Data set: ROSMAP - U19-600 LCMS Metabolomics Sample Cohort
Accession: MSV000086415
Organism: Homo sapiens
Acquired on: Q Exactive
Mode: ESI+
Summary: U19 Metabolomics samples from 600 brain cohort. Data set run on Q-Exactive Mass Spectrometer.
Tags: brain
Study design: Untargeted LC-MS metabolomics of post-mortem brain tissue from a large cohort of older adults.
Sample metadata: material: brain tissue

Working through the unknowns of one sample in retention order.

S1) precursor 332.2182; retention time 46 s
86.097 [1.00] [C5H12N+]
185.165 [0.64] [C10H21N2O+]
72.081 [0.29] [C4H10N+]
137.060 [0.28] [C8H9O2+]
213.160 [0.15] [C11H21N2O2+]
203.067 [0.15] [C7H11N2O5+]
157.061 [0.15] [C6H9N2O3+]
130.050 [0.15] [C5H8NO3+]
186.168 [0.12]
175.072 [0.12] [C6H11N2O4+]
132.102 [0.12] [C6H14NO2+]
219.134 [0.10] [C9H19N2O4+]
130.065 [0.09] [C9H8N+]
149.060 [0.08] [C9H9O2+]
201.124 [0.08] [C9H17N2O3+]
85.029 [0.07] [C4H5O2+]
115.051 [0.07] [C4H7N2O2+]
187.108 [0.06] [C8H15N2O3+]
299.102 [0.06]
136.062 [0.06]
84.045 [0.05] [C4H6NO+]
60.045 [0.04] [C2H6NO+]
74.061 [0.04] [C3H8NO+]
207.901 [0.04]
154.941 [0.04]
162.976 [0.04]
268.891 [0.04]
212.091 [0.04]
150.022 [0.04]
Result: C15H30N3O5+; most likely C15H29N3O5 as [M+H]+. No structure assigned. Confidence 0.83.
Ranked candidates for C15H29N3O5 [M+H]+: Leu-Val-Thr, CC(C)CC(N)C(=O)NC(C(=O)NC(C(=O)O)C(C)O)C(C)C 0.21 | Ile-Ser-Ile, CCC(C)C(N)C(=O)NC(CO)C(=O)NC(C(=O)O)C(C)CC 0.10 | Leu-Ser-Ile, CCC(C)C(NC(=O)C(CO)NC(=O)C(N)CC(C)C)C(=O)O 0.08 | Ile-Val-Thr, CCC(C)C(N)C(=O)NC(C(=O)NC(C(=O)O)C(C)O)C(C)C 0.03 | something else 0.58

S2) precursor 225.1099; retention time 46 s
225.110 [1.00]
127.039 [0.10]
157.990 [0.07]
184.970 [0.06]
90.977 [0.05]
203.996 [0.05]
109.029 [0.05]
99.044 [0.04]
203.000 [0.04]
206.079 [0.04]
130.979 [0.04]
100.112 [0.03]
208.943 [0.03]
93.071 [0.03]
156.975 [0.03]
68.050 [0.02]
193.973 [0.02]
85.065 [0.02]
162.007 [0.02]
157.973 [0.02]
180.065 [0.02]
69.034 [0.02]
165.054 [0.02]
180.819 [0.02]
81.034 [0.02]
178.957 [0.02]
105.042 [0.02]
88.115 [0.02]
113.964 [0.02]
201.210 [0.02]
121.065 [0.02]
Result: The ion is C10H18NaO4+. Another ion of the same compound would help confirm this.

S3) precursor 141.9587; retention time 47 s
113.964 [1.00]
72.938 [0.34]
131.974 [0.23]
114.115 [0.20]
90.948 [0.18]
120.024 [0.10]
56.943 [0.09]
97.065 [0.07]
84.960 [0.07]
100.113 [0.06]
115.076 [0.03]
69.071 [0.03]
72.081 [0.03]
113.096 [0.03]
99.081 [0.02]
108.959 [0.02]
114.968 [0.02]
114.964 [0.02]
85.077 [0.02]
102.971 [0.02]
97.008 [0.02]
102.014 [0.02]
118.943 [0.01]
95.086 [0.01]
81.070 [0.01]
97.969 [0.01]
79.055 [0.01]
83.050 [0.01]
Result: Likely inorganic or metal-containing ion. Confidence 0.80.

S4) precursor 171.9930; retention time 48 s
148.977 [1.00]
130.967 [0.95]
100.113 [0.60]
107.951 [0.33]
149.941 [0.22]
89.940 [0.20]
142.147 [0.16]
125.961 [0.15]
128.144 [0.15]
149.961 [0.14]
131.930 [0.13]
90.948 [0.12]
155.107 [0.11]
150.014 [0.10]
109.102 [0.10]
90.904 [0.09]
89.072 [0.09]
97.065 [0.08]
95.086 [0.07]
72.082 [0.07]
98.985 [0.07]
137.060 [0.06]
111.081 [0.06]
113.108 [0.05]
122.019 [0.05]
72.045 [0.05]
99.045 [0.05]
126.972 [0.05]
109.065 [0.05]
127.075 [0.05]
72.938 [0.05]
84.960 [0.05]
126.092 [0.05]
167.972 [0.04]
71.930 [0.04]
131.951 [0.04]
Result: Likely inorganic or metal-containing ion. Confidence 0.80.

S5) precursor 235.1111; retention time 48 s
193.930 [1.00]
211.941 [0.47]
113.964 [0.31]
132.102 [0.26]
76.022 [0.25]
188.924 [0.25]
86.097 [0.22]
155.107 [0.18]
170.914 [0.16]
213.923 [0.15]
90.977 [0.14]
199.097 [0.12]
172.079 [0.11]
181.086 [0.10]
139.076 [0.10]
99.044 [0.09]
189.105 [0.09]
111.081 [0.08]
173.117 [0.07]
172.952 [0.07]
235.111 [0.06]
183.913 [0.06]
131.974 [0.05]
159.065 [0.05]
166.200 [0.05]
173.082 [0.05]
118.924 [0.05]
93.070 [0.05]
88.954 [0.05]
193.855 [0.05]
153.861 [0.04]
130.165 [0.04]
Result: C9H19N2O3S+; most likely C9H18N2O3S as [M+H]+. No structure assigned. Much of the strong signal is not assigned to this ion.

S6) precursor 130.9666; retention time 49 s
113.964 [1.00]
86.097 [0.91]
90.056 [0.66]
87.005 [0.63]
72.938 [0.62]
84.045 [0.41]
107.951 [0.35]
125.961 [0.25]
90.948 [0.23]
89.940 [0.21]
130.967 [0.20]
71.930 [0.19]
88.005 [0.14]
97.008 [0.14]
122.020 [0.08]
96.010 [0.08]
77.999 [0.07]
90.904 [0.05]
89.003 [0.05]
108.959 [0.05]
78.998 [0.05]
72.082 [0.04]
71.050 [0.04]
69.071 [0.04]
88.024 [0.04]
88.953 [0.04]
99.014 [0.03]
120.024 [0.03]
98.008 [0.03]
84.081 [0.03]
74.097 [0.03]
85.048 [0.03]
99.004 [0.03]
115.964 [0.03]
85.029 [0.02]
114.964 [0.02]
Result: Reads as iron adduct ion (FeC2H5NO2+). Confidence 0.97.

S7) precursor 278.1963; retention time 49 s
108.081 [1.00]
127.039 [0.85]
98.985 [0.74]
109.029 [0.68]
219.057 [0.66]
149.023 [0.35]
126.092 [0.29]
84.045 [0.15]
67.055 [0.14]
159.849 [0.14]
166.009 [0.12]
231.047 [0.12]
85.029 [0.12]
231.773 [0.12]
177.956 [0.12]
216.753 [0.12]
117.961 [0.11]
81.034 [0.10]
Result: Unassigned.

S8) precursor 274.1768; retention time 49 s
169.086 [1.00] [C9H13O3+]
129.102 [0.92] [C6H13N2O+]
151.075 [0.50] [C9H11O2+]
72.081 [0.36] [C4H10N+]
229.119 [0.33] [C10H17N2O4+ loss of C2H7N]
97.065 [0.17] [C6H9O+]
157.097 [0.15] [C7H13N2O2+]
170.089 [0.14]
229.928 [0.14]
241.107 [0.12]
61.040 [0.12]
118.087 [0.12] [C5H12NO2+]
74.097 [0.11] [C4H12N+]
91.888 [0.10]
213.124 [0.09] [C10H17N2O3+ loss of C2H7NO]
132.077 [0.08] [C4H10N3O2+]
117.959 [0.08]
109.065 [0.08] [C7H9O+]
105.070 [0.07] [C8H9+]
125.060 [0.07] [C7H9O2+]
249.929 [0.07]
172.953 [0.07]
71.050 [0.07] [C4H7O+]
122.927 [0.07]
153.091 [0.06] [C9H13O2+]
105.098 [0.06]
123.920 [0.06]
208.895 [0.06]
73.075 [0.05]
64.082 [0.05]
Result: Ion formula probably C12H24N3O4+. This scan alone may not settle the call. Confidence 0.72.
Ranked candidates for C12H23N3O4 [M+H]+: Gly-Val-Val, CC(C)C(NC(=O)C(NC(=O)CN)C(C)C)C(=O)O 0.29 | Val-Gly-Val, CC(C)C(N)C(=O)NCC(=O)NC(C(=O)O)C(C)C 0.03 | something else 0.68
